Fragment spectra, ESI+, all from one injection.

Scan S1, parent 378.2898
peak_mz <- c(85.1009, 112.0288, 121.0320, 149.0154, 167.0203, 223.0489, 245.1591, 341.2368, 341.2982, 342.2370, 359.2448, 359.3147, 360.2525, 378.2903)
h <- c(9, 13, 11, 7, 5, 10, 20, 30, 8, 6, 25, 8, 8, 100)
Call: Small ions: 85.1009 C6H13+. Formula: undetermined. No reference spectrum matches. tR 625 s.

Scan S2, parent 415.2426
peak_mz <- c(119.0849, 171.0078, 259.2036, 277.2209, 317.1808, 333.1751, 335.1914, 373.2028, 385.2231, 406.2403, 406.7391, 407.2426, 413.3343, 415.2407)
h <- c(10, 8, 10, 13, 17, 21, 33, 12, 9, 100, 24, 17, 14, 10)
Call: Small ions: 119.0849 C9H11+. Formula: undetermined. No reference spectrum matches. tR 628 s.

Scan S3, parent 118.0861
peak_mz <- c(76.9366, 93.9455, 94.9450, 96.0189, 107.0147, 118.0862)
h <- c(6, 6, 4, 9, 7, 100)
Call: Composition C5H12NO2+; not identified further. tR 629 s.

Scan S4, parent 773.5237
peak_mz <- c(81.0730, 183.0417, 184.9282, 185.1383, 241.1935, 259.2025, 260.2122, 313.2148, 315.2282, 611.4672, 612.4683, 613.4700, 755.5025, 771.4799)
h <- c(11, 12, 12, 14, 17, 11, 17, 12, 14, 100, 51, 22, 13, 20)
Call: Formula: undetermined. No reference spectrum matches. tR 631 s.

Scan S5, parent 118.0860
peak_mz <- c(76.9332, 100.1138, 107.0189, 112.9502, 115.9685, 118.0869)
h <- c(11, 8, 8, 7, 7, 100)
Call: Best ion formula, uncertain: C5H12NO2+. tR 632 s.

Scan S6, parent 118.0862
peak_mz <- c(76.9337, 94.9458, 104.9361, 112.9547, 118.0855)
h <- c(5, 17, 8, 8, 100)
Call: Composition C5H12NO2+; not identified further. tR 633 s.

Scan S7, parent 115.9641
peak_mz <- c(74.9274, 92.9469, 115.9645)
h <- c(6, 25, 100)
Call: Reads as inorganic or metal-containing ion. This scan alone may not settle the call. Estimated probability 0.78. tR 636 s.

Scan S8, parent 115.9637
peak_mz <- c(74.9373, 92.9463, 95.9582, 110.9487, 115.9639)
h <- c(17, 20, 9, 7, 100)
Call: Reads as inorganic or metal-containing ion. Estimated probability 0.65. tR 637 s.

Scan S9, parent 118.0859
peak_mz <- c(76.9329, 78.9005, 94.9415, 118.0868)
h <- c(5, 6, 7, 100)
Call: Best ion formula, uncertain: C5H12NO2+. tR 641 s.

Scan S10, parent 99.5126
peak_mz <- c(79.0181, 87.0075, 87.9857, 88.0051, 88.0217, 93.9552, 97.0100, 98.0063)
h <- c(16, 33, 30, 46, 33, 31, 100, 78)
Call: Formula: undetermined. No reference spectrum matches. tR 642 s.

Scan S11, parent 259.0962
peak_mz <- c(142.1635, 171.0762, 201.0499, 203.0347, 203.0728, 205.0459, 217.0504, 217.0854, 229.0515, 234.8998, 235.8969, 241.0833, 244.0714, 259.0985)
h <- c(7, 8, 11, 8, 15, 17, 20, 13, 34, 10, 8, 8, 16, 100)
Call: Mass differences fit C2H2O to 217.0854. Formula: undetermined. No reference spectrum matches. tR 649 s.

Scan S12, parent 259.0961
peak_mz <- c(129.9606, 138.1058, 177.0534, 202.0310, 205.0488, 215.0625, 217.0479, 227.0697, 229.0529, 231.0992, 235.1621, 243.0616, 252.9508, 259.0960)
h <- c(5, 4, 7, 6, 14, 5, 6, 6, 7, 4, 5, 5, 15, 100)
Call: Likely formula C15H14O4 ([M+H]+, ion C15H15O4+). tR 650 s.

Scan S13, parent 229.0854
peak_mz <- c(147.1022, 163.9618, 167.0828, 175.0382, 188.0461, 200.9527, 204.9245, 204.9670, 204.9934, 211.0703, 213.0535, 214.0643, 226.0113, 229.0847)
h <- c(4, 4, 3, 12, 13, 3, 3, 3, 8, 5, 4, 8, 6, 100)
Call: Composition C14H13O3+; not identified further. tR 652 s.

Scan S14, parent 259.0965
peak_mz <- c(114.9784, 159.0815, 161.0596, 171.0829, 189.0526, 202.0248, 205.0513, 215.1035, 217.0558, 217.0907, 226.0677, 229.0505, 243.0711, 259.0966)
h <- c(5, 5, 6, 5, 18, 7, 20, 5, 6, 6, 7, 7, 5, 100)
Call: Composition C15H15O4+; not identified further. This scan alone may not settle the call. tR 653 s.

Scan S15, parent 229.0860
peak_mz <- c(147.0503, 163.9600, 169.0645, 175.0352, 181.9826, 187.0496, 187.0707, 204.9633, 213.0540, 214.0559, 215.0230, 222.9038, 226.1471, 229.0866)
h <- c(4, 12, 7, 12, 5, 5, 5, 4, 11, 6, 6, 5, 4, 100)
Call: Composition C14H13O3+; not identified further. This scan alone may not settle the call. tR 654 s.

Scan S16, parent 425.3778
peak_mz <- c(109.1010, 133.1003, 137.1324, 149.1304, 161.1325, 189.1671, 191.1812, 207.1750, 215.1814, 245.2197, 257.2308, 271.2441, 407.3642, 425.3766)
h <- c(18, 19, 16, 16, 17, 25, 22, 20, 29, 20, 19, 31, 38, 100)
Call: Composition C30H49O+; not identified further. tR 655 s.

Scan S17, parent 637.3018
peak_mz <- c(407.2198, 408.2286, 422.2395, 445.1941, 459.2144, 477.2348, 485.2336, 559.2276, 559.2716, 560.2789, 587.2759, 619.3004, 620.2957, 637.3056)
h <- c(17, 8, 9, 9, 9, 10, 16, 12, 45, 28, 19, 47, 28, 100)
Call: Formula: undetermined. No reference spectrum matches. tR 657 s.

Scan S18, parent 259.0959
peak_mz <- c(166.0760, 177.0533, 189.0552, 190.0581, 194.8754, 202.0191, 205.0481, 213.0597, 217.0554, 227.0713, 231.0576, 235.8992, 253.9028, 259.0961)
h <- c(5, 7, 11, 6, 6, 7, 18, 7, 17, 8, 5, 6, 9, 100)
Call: Best ion formula, uncertain: C15H15O4+. tR 659 s.

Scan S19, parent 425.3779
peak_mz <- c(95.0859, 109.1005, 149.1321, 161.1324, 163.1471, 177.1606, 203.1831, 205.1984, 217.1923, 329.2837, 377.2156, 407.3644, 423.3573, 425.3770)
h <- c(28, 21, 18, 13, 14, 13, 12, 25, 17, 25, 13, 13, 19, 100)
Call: Composition C30H49O+; not identified further. tR 662 s.

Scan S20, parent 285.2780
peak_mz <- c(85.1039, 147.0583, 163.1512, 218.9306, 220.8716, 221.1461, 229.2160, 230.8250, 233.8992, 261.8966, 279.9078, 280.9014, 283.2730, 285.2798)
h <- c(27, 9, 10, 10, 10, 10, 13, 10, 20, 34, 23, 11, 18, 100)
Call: Best ion formula, uncertain: C18H37O2+. This scan alone may not settle the call. Much of the strong signal is not assigned to this ion. tR 664 s.

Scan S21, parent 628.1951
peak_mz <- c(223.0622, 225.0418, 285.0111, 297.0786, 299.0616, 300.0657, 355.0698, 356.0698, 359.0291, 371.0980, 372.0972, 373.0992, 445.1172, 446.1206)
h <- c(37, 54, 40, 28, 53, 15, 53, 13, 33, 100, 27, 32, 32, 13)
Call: Reads as siloxane background ion. Estimated probability 0.95. tR 668 s.

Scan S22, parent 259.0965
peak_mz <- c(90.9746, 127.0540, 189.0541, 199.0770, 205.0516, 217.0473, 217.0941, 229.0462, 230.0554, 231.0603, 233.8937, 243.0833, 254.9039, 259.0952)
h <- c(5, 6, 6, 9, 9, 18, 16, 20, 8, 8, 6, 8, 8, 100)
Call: Best ion formula, uncertain: C15H15O4+. tR 668 s.

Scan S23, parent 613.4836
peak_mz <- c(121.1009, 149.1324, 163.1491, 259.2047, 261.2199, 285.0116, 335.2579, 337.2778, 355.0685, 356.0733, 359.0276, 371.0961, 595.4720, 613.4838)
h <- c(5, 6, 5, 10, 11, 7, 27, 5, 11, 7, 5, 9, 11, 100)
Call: Composition C39H65O5+; not identified further. This scan alone may not settle the call. tR 669 s.

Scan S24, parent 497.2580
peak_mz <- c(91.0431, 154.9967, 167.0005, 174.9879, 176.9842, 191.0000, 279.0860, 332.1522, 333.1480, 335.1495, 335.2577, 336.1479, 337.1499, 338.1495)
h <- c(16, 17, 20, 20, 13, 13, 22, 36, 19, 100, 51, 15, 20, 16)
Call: Formula: undetermined. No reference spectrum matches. tR 670 s.

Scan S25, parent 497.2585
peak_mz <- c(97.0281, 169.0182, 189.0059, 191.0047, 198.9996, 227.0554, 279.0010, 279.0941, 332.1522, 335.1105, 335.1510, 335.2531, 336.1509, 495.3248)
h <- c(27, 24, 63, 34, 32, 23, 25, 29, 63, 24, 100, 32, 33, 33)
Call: Small ions: 97.0281 C5H5O2+. Formula: undetermined. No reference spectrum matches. tR 673 s.

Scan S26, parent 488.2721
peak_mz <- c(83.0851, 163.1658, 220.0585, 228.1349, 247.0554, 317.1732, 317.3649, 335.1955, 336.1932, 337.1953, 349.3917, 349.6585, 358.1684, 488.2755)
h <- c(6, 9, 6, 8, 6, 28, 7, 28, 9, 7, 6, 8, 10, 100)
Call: Small ions: 83.0851 C6H11+. Formula: undetermined. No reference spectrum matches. tR 674 s.

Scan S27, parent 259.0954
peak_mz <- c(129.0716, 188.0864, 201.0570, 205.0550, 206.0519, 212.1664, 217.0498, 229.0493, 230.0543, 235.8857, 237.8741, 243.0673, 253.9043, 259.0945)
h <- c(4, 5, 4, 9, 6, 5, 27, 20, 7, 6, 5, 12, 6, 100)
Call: Best ion formula, uncertain: C15H15O4+. tR 677 s.

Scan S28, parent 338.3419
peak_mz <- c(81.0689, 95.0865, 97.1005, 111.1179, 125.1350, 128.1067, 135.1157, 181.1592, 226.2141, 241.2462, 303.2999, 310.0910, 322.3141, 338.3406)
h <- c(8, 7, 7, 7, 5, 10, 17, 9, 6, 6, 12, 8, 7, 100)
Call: A weak lead: FA 22:1 amide, C22H43NO, [M+H]+. tR 679 s.

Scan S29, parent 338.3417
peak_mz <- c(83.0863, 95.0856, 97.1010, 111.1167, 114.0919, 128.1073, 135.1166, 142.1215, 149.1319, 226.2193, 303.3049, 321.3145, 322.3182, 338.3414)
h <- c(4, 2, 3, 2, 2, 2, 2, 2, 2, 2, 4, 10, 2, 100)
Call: A weak lead: FA 22:1 amide, C22H43NO, [M+H]+. Estimated probability 0.51. tR 681 s.
Peak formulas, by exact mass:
  338.3414 C22H44NO+ (precursor)
  321.3145 C22H41O+
  303.3049 C22H39+
  149.1319 C11H17+
  142.1215 C8H16NO+
  135.1166 C10H15+
  128.1073 C7H14NO+
  114.0919 C6H12NO+
  111.1167 C8H15+
  97.1010 C7H13+
  95.0856 C7H11+
  83.0863 C6H11+

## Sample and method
Organism or sample type: Citrus sinensis
Mass spectrometer: maXis 4G
Preparation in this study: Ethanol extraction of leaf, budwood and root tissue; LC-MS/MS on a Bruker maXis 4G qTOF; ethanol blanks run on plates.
Material: Leaf
Health: Sick
Setting: orchard grove
Disease rating: 3.5
Genotype: rootstock Sour Orange
Strain: Parson Brown scion
Extract: ethanol
Study: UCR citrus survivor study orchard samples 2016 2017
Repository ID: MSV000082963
